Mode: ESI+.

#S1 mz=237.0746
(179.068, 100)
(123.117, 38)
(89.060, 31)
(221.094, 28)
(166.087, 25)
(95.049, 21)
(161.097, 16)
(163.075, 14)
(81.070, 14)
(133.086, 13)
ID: Neutral losses: C2H2O3 to 163.075. By mass alone: 133.086 C6H13O3+, 95.049 C6H7O+, 89.060 C4H9O2+, 81.070 C6H9+. Possible markers: 89.060 (polyethylene glycol unit). Elutes at 31 s.

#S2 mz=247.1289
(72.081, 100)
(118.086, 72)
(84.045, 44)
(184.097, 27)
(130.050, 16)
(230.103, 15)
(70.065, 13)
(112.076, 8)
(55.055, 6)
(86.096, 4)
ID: [M+H]+ of C10H18N2O5; best candidate, uncertain: gamma-glutamylvaline, CC(C)C(NC(=O)CCC(N)C(=O)O)C(=O)O. Likely class: Carboxylic acids and derivatives. Elutes at 25 s.
Fragment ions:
- 230.103 = C10H16NO5+ (NH3 lost)
- 184.097 = C9H14NO3+ (CH5NO2 lost)
- 130.050 = C5H8NO3+ (C5H11NO2 lost)
- 118.086 = C5H12NO2+ (C5H7NO3 lost)
- 112.076 = C6H10NO+ (C4H9NO4 lost)
- 86.096 = C5H12N+ (C5H7NO5 lost)
- 84.045 = C4H6NO+ (C6H13NO4 lost)
- 72.081 = C4H10N+ (C6H9NO5 lost)
- 70.065 = C4H8N+ (C6H11NO5 lost)
- 55.055 = C4H7+ (C6H12N2O5 lost)
Possible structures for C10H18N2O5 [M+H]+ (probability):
- gamma-glutamylvaline, CC(C)C(NC(=O)CCC(N)C(=O)O)C(=O)O: 0.70
- 2-amino-5-[[(1S)-1-carboxybutyl]amino]-5-oxopentanoic acid, CCCC(NC(=O)CCC(N)C(=O)O)C(=O)O: 0.04
- none of these: 0.26

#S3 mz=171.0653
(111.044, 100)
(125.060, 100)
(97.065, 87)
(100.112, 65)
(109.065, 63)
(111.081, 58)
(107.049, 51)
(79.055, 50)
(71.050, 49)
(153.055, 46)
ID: C8H11O4+; most likely C8H10O4 as [M+H]+. No structure assigned. Elutes at 50 s.
Fragment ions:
- 153.055 = C8H9O3+ (H2O lost)
- 125.060 = C7H9O2+ (CH2O2 lost)
- 111.044 = C6H7O2+ (C2H4O2 lost)
- 109.065 = C7H9O+ (CH2O3 lost)
- 107.049 = C7H7O+ (CH2O2 + H2O lost)
- 97.065 = C6H9O+ (C2H2O3 lost)
- 79.055 = C6H7+ (C2H4O4 lost)
- 71.050 = C4H7O+ (C4H4O3 lost)

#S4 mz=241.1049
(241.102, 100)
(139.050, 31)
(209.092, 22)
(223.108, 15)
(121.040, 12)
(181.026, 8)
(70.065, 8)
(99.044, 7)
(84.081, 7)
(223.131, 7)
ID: By mass alone: 99.044 C5H7O2+, 84.081 C5H10N+, 70.065 C4H8N+. Possible markers: 84.081 (lysine or pipecolate immonium), 70.065 (proline immonium). Elutes at 26 s.

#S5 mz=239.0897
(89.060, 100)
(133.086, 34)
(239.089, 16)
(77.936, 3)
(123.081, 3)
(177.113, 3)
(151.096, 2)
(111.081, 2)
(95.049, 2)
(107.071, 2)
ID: C10H16NaO5+; most likely C10H16O5 as [M+Na]+. No structure assigned. This scan alone may not settle the call. Elutes at 46 s.
Fragment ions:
- 239.089 = precursor
- 133.086 = C6H13O3+ (C4H3NaO2 lost)
- 89.060 = C4H9O2+ (C6H7NaO3 lost)

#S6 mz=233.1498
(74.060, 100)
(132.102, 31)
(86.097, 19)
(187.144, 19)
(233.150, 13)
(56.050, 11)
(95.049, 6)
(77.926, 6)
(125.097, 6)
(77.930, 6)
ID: C10H21N2O4+; most likely C10H20N2O4 as [M+H]+. No structure assigned. Likely class: Carboxylic acids and derivatives. Elutes at 32 s.
Fragment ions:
- 233.150 = precursor
- 187.144 = C9H19N2O2+ (CH2O2 lost)
- 132.102 = C6H14NO2+ (C4H7NO2 lost)
- 125.097 = C8H13O+ (C2H8N2O3 lost)
- 95.049 = C6H7O+ (C4H14N2O3 lost)
- 86.097 = C5H12N+ (C5H9NO4 lost)
- 74.060 = C3H8NO+ (C7H13NO3 lost)
- 56.050 = C3H6N+ (C7H15NO4 lost)
Possible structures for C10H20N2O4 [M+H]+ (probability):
- Threonylleucine, CC(C)CC(NC(=O)C(N)C(C)O)C(=O)O: 0.30
- Thr-Ile, CCC(C)C(NC(=O)C(N)C(C)O)C(=O)O: 0.10
- none of these: 0.60

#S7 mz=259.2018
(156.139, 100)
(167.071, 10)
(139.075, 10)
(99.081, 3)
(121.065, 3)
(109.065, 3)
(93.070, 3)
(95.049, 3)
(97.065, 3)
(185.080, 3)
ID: [M+H]+ of C13H26N2O3; best candidate, uncertain: 2-[3-(hexanoylamino)propyl-dimethylazaniumyl]acetate, CCCCCC(=O)NCCC[N+](C)(C)CC(=O)[O-]. Elutes at 111 s.
Fragment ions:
- 156.139 = C9H18NO+ (C4H9NO2 lost)
- 139.075 = C8H11O2+ (C5H16N2O lost)
Possible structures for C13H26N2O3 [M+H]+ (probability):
- 2-[3-(hexanoylamino)propyl-dimethylazaniumyl]acetate, CCCCCC(=O)NCCC[N+](C)(C)CC(=O)[O-]: 0.55
- none of these: 0.45

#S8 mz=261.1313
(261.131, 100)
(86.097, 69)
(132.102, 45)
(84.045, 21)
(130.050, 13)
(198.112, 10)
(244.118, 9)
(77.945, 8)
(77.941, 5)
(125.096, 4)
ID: By mass alone: 132.102 C6H14NO2+, 125.096 C8H13O+, 86.097 C5H12N+, 84.045 C4H6NO+. Possible markers: 86.097 (leucine or isoleucine immonium), 84.045 (glutamate or glutamine fragment). Elutes at 51 s.

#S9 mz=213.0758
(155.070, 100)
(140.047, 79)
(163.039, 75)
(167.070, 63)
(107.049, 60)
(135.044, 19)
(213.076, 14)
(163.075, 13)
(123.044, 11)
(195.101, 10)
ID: [M+H]+ of C10H12O5, probably Danielone, COc1cc(C(=O)CO)cc(OC)c1O. Likely class: Organooxygen compounds. Elutes at 118 s.
Fragment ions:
- 213.076 = precursor
- 167.070 = C9H11O3+ (CH2O2 lost)
- 163.039 = C9H7O3+ (CH6O2 lost)
- 155.070 = C8H11O3+ (C2H2O2 lost)
- 140.047 = C7H8O3+•
- 135.044 = C8H7O2+ methylenedioxybenzyl or methoxybenzoyl
- 123.044 = C7H7O2+ (C3H6O3 lost)
- 107.049 = C7H7O+ (C3H6O4 lost)
Possible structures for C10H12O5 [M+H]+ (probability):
- Danielone, COc1cc(C(=O)CO)cc(OC)c1O: 0.74
- none of these: 0.26

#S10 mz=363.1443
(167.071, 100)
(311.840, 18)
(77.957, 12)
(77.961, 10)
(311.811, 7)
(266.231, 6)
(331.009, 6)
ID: Tentative composition C19H23O7+. Elutes at 78 s.
Fragment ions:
- 167.071 = C9H11O3+ (C10H12O4 lost)

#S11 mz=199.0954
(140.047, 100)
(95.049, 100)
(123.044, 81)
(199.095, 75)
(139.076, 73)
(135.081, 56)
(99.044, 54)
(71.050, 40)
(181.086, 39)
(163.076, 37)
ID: Neutral losses: H2O to 181.086. By mass alone: 139.076 C8H11O2+, 135.081 C9H11O+, 123.044 C7H7O2+, 99.044 C5H7O2+, 95.049 C6H7O+, 71.050 C4H7O+. Elutes at 40 s.

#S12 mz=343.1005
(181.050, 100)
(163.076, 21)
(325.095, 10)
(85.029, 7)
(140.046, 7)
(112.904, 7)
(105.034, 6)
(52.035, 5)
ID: By mass alone: 140.046 C5H6N3O2+, 85.029 C4H5O2+. Elutes at 95 s.

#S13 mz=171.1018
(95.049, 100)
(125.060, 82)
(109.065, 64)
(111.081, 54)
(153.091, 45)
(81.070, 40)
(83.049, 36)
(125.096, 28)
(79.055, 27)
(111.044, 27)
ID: Neutral losses: H2O to 153.091, CH2O2 to 125.096, C2H6O to 125.060, C2H4O2 to 111.081. By mass alone: 153.091 C9H13O2+, 125.096 C8H13O+, 125.060 C7H9O2+, 111.081 C7H11O+, 111.044 C6H7O2+, 109.065 C7H9O+, 95.049 C6H7O+, 83.049 C5H7O+, 81.070 C6H9+, 79.055 C6H7+. Elutes at 26 s.

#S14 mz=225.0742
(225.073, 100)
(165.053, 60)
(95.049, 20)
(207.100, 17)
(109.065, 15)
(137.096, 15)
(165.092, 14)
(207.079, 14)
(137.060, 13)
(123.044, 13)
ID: Tentative composition C9H14NaO5+. The call may need more than this one scan. Elutes at 31 s.
Fragment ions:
- 225.073 = precursor
- 165.053 = C7H10NaO3+ (C2H4O2 lost)
- 137.060 = C8H9O2+ (CH5NaO3 lost)
- 123.044 = C7H7O2+ (C2H7NaO3 lost)
- 109.065 = C7H9O+ (C2H5NaO4 lost)
- 95.049 = C6H7O+ (C3H7NaO4 lost)

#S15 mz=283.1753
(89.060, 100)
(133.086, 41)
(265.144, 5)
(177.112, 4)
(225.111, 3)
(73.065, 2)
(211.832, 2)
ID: [M+H]+ of C12H26O7, probably Hexaethylene glycol, OCCOCCOCCOCCOCCOCCO. Likely class: Organooxygen compounds. Elutes at 90 s.
Fragment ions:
- 177.112 = C8H17O4+ (C4H10O3 lost)
- 133.086 = C6H13O3+ (C6H14O4 lost)
- 89.060 = C4H9O2+ (C8H18O5 lost)
Possible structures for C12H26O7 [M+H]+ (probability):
- Hexaethylene glycol, OCCOCCOCCOCCOCCOCCO: 0.82
- none of these: 0.18

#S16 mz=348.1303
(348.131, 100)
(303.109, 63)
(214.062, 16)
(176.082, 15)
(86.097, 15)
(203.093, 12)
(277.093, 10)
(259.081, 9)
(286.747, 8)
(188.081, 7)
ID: Tentative composition C15H18N5O5+. Elutes at 30 s.
Fragment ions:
- 348.131 = precursor
- 303.109 = C14H15N4O4+ (CH3NO lost)
- 277.093 = C12H13N4O4+ (C3H5NO lost)
- 214.062 = C11H8N3O2+ (C4H10N2O3 lost)
- 188.081 = C10H10N3O+ (C5H8N2O4 lost)
- 176.082 = C9H10N3O+ (C6H8N2O4 lost)
- 86.097 = C5H12N+

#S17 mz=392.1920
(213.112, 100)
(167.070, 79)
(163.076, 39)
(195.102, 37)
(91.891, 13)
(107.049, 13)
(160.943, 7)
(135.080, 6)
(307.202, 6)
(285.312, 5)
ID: Tentatively Dihydrosyringin, COc1cc(CCCO)cc(OC)c1OC1OC(CO)C(O)C(O)C1O or a related isomer (C17H26O9, [M+NH4]+). Elutes at 119 s.
Fragment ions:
- 213.112 = C11H17O4+ (C6H13NO5 lost)
- 195.102 = C11H15O3+ (C6H15NO6 lost)
- 167.070 = C9H11O3+
- 163.076 = C10H11O2+
- 135.080 = C9H11O+
- 107.049 = C7H7O+
Possible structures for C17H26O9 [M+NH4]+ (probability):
- Dihydrosyringin, COc1cc(CCCO)cc(OC)c1OC1OC(CO)C(O)C(O)C1O: 0.59
- none of these: 0.41

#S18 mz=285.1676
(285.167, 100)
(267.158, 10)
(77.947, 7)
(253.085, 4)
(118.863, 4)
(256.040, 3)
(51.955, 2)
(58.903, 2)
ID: Tentative composition C13H26NaO5+. This scan alone may not settle the call. Elutes at 55 s.

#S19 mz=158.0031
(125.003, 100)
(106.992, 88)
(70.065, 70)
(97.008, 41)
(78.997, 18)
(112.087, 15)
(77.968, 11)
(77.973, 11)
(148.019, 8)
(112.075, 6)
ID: No confident match or formula. Elutes at 103 s.

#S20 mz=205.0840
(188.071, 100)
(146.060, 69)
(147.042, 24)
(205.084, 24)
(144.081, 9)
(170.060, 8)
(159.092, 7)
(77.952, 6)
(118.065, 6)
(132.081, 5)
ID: Tentative composition C10H14NaO3+. Another ion of the same compound would help confirm this. Much of the strong signal is not assigned to this ion. Elutes at 66 s.

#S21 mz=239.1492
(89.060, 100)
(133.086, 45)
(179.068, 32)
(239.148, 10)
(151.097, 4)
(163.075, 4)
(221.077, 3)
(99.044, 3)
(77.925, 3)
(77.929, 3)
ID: [M+H]+ of C10H22O6, probably pentaethylene glycol, OCCOCCOCCOCCOCCO. Elutes at 34 s.
Fragment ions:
- 239.148 = precursor
- 133.086 = C6H13O3+ (C4H10O3 lost)
- 89.060 = C4H9O2+ (C6H14O4 lost)
Possible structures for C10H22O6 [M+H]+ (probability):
- pentaethylene glycol, OCCOCCOCCOCCOCCO: 0.86
- none of these: 0.14

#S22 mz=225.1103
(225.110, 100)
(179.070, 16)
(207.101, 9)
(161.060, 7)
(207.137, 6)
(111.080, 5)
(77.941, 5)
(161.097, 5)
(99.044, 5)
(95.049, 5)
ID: Neutral losses: H2O to 207.101. By mass alone: 99.044 C5H7O2+, 95.049 C6H7O+. Elutes at 47 s.

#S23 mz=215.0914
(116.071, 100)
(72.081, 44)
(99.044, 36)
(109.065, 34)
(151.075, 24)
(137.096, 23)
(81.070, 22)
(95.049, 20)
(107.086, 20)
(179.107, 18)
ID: Neutral losses: CH2O2 + H2O to 151.075. By mass alone: 137.096 C9H13O+, 109.065 C7H9O+, 107.086 C8H11+, 99.044 C5H7O2+, 95.049 C6H7O+, 81.070 C6H9+, 72.081 C4H10N+. Elutes at 33 s.

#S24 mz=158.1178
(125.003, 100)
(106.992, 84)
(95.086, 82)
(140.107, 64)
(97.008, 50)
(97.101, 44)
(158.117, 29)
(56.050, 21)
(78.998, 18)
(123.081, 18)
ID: Composition C8H16NO2+; not identified further. Elutes at 113 s.
Fragment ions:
- 158.117 = precursor
- 140.107 = C8H14NO+ (H2O lost)
- 123.081 = C8H11O+ (H2O + NH3 lost)
- 97.101 = C7H13+ (CH3NO2 lost)
- 95.086 = C7H11+ (CH5NO2 lost)
- 56.050 = C3H6N+ (C5H10O2 lost)

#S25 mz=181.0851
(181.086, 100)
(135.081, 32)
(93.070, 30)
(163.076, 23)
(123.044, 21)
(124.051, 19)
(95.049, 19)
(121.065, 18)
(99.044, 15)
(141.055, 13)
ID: Neutral losses: H2O to 163.076, CH2O2 to 135.081, C2H4O2 to 121.065. By mass alone: 141.055 C7H9O3+, 135.081 C9H11O+, 124.051 C5H6N3O+, 123.044 C7H7O2+, 121.065 C8H9O+, 99.044 C5H7O2+, 95.049 C6H7O+, 93.070 C7H9+. Elutes at 58 s.

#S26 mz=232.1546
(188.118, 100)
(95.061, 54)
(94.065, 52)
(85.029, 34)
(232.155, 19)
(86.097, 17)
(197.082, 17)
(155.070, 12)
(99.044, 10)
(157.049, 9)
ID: Tentative composition C11H22NO4+. Elutes at 34 s.

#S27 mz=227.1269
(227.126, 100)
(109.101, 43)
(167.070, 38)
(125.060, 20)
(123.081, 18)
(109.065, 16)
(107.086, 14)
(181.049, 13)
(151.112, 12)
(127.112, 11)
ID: By mass alone: 151.112 C10H15O+, 127.112 C8H15O+, 125.060 C7H9O2+, 123.081 C8H11O+, 109.101 C8H13+, 109.065 C7H9O+, 107.086 C8H11+. Elutes at 108 s.

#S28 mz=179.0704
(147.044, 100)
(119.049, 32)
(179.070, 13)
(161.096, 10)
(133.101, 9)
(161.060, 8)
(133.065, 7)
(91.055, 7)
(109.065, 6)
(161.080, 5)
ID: Tentatively Methyl 4-hydroxycinnamate, COC(=O)C=Cc1ccc(O)cc1 or a related isomer (C10H10O3, [M+H]+). Elutes at 96 s.
Fragment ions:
- 179.070 = precursor
- 161.060 = C10H9O2+ (H2O lost)
- 147.044 = C9H7O2+ (CH4O lost)
- 133.065 = C9H9O+ (CH2O2 lost)
- 119.049 = C8H7O+ (C2H4O2 lost)
- 109.065 = C7H9O+ (C3H2O2 lost)
- 91.055 = C7H7+ (C3H4O3 lost)
Possible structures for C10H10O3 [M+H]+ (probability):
- Methyl 4-hydroxycinnamate, COC(=O)C=Cc1ccc(O)cc1: 0.39
- Coniferyl aldehyde, COc1cc(C=CC=O)ccc1O: 0.07
- none of these: 0.54

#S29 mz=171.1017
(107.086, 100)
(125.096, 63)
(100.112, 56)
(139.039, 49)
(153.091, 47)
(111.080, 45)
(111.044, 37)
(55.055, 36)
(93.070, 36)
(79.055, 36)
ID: C9H15O3+; most likely C9H14O3 as [M+H]+. No structure assigned. Elutes at 118 s.
Fragment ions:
- 153.091 = C9H13O2+ (H2O lost)
- 125.096 = C8H13O+ (CH2O2 lost)
- 111.080 = C7H11O+ (C2H4O2 lost)
- 111.044 = C6H7O2+ (C3H8O lost)
- 107.086 = C8H11+ (CH2O2 + H2O lost)
- 93.070 = C7H9+ (C2H6O3 lost)
- 79.055 = C6H7+ (C3H8O3 lost)
- 55.055 = C4H7+ (C5H8O3 lost)

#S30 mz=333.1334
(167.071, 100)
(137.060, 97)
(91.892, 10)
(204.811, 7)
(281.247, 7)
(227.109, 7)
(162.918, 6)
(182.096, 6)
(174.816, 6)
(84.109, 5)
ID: Tentative composition C18H21O6+. Elutes at 95 s.
Fragment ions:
- 167.071 = C9H11O3+ (C9H10O3 lost)
- 137.060 = C8H9O2+ (C10H12O4 lost)

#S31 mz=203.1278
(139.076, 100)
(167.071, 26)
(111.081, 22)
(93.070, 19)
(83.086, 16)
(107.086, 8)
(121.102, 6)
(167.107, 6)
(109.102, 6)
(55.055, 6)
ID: Tentatively Sebacic acid, O=C(O)CCCCCCCCC(=O)O or a related isomer (C10H18O4, [M+H]+). Elutes at 110 s.
Fragment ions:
- 167.107 = C10H15O2+ (2 H2O lost)
- 139.076 = C8H11O2+ (C2H8O2 lost)
- 121.102 = C9H13+ (CH6O4 lost)
- 111.081 = C7H11O+ (C3H8O3 lost)
- 109.102 = C8H13+ (C2H6O4 lost)
- 107.086 = C8H11+ (C2H8O4 lost)
- 93.070 = C7H9+ (C3H10O4 lost)
- 83.086 = C6H11+ (C4H8O4 lost)
- 55.055 = C4H7+ (C6H12O4 lost)
Possible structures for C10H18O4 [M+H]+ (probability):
- Sebacic acid, O=C(O)CCCCCCCCC(=O)O: 0.43
- none of these: 0.57

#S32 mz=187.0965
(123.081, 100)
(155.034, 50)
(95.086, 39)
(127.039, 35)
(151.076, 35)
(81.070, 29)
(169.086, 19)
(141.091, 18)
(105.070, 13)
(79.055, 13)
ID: C9H15O4+; most likely C9H14O4 as [M+H]+. No structure assigned. Elutes at 92 s.
Fragment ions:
- 169.086 = C9H13O3+ (H2O lost)
- 151.076 = C9H11O2+ (2 H2O lost)
- 141.091 = C8H13O2+ (CH2O2 lost)
- 127.039 = C6H7O3+ (C3H8O lost)
- 123.081 = C8H11O+ (CH2O2 + H2O lost)
- 105.070 = C8H9+ (CH6O4 lost)
- 95.086 = C7H11+ (C2H4O4 lost)
- 81.070 = C6H9+ (C3H6O4 lost)
- 79.055 = C6H7+ (C3H8O4 lost)

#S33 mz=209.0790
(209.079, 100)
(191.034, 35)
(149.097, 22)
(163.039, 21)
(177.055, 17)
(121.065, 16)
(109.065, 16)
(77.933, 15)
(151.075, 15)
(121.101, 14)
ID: C9H14NaO4+; most likely C9H14O4 as [M+Na]+. No structure assigned. Another ion of the same compound would help confirm this. Elutes at 40 s.
Fragment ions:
- 209.079 = precursor
- 151.075 = C9H11O2+ (H3NaO2 lost)
- 121.065 = C8H9O+ (CH5NaO3 lost)
- 109.065 = C7H9O+ (C2H5NaO3 lost)

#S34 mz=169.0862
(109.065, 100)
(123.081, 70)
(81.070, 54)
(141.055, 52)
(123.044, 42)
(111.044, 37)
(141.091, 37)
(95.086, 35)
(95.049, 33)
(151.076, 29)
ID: Composition C9H13O3+; not identified further. This scan alone may not settle the call. Elutes at 32 s.
Fragment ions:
- 151.076 = C9H11O2+ (H2O lost)
- 141.091 = C8H13O2+ (CO lost)
- 141.055 = C7H9O3+ (C2H4 lost)
- 123.081 = C8H11O+ (CH2O2 lost)
- 123.044 = C7H7O2+ (C2H6O lost)
- 111.044 = C6H7O2+ (C3H6O lost)
- 109.065 = C7H9O+ (C2H4O2 lost)
- 95.086 = C7H11+ (C2H2O3 lost)
- 95.049 = C6H7O+ (C3H6O2 lost)
- 81.070 = C6H9+ (C3H4O3 lost)

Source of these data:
Sample origin: Homo sapiens
Mass spectrometer: Q Exactive
Sample metadata: material: skin swab
Title: Pharm vs Control Skin study
